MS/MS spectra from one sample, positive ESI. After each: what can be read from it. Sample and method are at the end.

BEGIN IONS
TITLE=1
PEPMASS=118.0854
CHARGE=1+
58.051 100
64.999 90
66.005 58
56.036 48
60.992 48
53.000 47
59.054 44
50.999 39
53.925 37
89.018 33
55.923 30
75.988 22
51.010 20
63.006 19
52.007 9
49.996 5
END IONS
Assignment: Best ion formula, uncertain: C5H12NO2+. Much of the strong signal is not assigned to this ion. Retention time: 0.8 min.

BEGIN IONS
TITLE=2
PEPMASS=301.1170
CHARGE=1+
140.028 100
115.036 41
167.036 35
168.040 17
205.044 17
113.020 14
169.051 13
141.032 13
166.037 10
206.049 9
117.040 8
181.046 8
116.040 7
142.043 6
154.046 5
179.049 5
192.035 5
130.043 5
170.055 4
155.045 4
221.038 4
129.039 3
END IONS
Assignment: Composition C16H17N2O4+; not identified further. This scan alone may not settle the call. Much of the strong signal is not assigned to this ion. Retention time: 1.0 min.

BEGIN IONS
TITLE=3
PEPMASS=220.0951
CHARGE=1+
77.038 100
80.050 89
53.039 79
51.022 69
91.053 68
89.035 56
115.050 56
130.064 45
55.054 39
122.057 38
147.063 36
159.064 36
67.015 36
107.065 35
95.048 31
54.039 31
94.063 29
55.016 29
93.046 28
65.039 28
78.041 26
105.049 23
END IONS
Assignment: Best ion formula, uncertain: C12H14NO3+. This scan alone may not settle the call. Confidence 0.89. Retention time: 0.7 min.
Assigned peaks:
- m/z 51.022 C4H3+
- m/z 53.039 C4H5+
- m/z 55.054 C4H7+
- m/z 65.039 C5H5+
- m/z 77.038 C6H5+
- m/z 80.050 C5H6N+
- m/z 91.053 C7H7+
- m/z 95.048 C6H7O+
- m/z 130.064 C9H8N+

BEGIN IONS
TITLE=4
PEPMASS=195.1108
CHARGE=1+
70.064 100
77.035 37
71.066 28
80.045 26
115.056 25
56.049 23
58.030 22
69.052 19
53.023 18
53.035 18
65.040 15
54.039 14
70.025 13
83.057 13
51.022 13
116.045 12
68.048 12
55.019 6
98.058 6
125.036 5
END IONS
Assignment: [M+H]+ of C10H14N2O2; a weak lead is O=C1C2CCCN2C(=O)C2CCCN12 or something close to it. This scan alone may not settle the call. Confidence 0.57. Retention time: 0.9 min.
Assigned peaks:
- m/z 51.022 C4H3+
- m/z 55.019 C3H3O+
- m/z 56.049 C3H6N+
- m/z 58.030 C2H4NO+
- m/z 68.048 C4H6N+
- m/z 70.064 C4H8N+
- m/z 98.058 C5H8NO+
- m/z 125.036 C5H5N2O2+
Candidates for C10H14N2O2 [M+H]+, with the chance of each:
- O=C1C2CCCN2C(=O)C2CCCN12, p=0.57
- C=CCC1NC(=O)C2CCCN2C1=O, p=0.04
- other, p=0.39

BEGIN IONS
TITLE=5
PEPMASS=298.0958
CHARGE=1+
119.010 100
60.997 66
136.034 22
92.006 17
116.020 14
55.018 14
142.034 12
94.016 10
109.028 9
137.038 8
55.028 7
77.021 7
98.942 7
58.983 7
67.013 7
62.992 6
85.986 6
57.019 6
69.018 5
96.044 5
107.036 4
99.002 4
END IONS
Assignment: Likely 5'-methylthioadenosine, CSCC1OC(n2cnc3c(N)ncnc32)C(O)C1O (C11H15N5O3S, [M+H]+). This scan alone may not settle the call. Confidence 0.77. Retention time: 0.8 min.
Assigned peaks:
- m/z 55.018 C3H3O+
- m/z 55.028 C2H3N2+
- m/z 85.986 C2NO3+
- m/z 96.044 C5H6NO+
- m/z 99.002 C3H3N2S+
- m/z 107.036 C4H3N4+
- m/z 109.028 C6H5O2+
Candidates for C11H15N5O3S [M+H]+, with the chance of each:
- 5'-methylthioadenosine, CSCC1OC(n2cnc3c(N)ncnc32)C(O)C1O, p=0.77
- other, p=0.23

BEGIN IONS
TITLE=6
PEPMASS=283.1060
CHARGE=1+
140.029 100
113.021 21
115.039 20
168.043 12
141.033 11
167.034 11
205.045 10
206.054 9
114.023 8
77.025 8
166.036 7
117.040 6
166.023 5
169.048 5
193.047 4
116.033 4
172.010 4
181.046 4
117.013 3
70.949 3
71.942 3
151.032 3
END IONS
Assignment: Composition C16H15N2O3+; not identified further. This scan alone may not settle the call. Much of the strong signal is not assigned to this ion. Retention time: 1.0 min.

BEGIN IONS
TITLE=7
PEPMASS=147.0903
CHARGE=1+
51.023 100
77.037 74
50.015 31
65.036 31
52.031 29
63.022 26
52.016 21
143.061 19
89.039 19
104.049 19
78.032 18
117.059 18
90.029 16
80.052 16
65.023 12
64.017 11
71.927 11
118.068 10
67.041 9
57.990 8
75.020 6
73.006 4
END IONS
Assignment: [M+H]+ of C9H10N2; best candidate, uncertain: Dimethylbenzimidazole, Cc1cc2nc[nH]c2cc1C. Confidence 0.50. Retention time: 0.7 min.
Assigned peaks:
- m/z 51.023 C4H3+
- m/z 52.016 C3H2N+
- m/z 63.022 C5H3+
- m/z 64.017 C4H2N+
- m/z 77.037 C6H5+
- m/z 78.032 C5H4N+
- m/z 89.039 C7H5+
- m/z 104.049 C7H6N+
Candidates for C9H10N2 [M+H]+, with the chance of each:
- Dimethylbenzimidazole, Cc1cc2nc[nH]c2cc1C, p=0.50
- 1,3-Dimethylpyrrolo[1,2-a]pyrazine, Cc1cn2cccc2c(C)n1, p=0.06
- 3,4-Dimethylpyrrolo[1,2-a]pyrazine, Cc1ncc2cccn2c1C, p=0.05
- other, p=0.39

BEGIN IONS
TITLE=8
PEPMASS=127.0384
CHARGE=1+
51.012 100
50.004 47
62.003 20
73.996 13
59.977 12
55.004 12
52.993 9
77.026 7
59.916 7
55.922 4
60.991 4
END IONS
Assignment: Best ion formula, uncertain: C6H7O3+. This scan alone may not settle the call. Much of the strong signal is not assigned to this ion. Retention time: 0.8 min.

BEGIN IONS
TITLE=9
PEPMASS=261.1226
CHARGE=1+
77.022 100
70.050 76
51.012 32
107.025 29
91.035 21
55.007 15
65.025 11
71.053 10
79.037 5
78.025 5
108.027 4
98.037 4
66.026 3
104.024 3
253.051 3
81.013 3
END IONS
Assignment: Composition C14H17N2O3+; not identified further. This scan alone may not settle the call. Retention time: 0.9 min.

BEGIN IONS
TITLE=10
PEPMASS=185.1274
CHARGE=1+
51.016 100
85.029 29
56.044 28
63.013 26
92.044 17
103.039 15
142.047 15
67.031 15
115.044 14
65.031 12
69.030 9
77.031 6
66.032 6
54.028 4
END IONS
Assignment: Best ion formula, uncertain: C9H17N2O2+. This scan alone may not settle the call. Much of the strong signal is not assigned to this ion. Retention time: 1.0 min.

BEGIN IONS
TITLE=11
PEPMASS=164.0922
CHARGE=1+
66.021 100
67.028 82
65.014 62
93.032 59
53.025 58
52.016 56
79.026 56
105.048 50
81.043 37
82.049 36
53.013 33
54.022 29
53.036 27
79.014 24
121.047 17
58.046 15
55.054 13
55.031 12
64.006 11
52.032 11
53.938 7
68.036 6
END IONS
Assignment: C7H10N5+; most likely C7H9N5 as [M+H]+. No structure assigned. Confidence 0.88. Retention time: 0.6 min.
Assigned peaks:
- m/z 53.013 C2HN2+
- m/z 55.054 C4H7+
- m/z 65.014 C3HN2+
- m/z 67.028 C3H3N2+
- m/z 81.043 C4H5N2+
Candidates, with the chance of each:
- 6-dimethylaminopurine, CN(C)c1ncnc2nc[nH]c12 as [M+H]+, p=0.48
- 3,9-dimethyladenine, Cn1cnc2c(N)nc[n+](C)c21 as [M]+, p=0.06
- other, p=0.46

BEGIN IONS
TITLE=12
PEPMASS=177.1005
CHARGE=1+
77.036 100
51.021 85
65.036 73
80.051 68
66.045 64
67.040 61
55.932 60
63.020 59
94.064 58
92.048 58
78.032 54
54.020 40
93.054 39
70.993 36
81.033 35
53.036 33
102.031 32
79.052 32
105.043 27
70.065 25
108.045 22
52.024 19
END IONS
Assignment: Best ion formula, uncertain: C10H13N2O+. Much of the strong signal is not assigned to this ion. Retention time: 0.7 min.

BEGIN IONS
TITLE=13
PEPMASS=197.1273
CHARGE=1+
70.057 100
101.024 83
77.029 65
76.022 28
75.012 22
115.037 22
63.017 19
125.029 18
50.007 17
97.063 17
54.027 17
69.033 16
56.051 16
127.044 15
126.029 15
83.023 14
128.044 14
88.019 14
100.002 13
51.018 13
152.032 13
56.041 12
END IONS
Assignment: Best ion formula, uncertain: C10H17N2O2+. This scan alone may not settle the call. Much of the strong signal is not assigned to this ion. Retention time: 1.0 min.

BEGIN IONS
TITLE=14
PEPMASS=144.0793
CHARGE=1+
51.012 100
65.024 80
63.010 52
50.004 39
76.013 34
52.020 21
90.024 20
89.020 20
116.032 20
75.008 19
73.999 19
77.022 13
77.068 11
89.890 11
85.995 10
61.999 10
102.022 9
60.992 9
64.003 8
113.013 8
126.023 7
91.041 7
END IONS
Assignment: Composition C10H10N+; not identified further. This scan alone may not settle the call. Much of the strong signal is not assigned to this ion. Retention time: 0.8 min.

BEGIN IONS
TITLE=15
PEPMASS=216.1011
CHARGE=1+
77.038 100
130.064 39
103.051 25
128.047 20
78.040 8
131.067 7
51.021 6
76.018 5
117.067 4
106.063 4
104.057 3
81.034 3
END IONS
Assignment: Best ion formula, uncertain: C13H14NO2+. This scan alone may not settle the call. Confidence 0.73. Retention time: 0.7 min.
Assigned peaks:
- m/z 51.021 C4H3+
- m/z 77.038 C6H5+
- m/z 130.064 C9H8N+

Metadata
Source: Antarctic bacteria
Acquired on: Agilent QTOF
Run details: medium: ISP2
Title: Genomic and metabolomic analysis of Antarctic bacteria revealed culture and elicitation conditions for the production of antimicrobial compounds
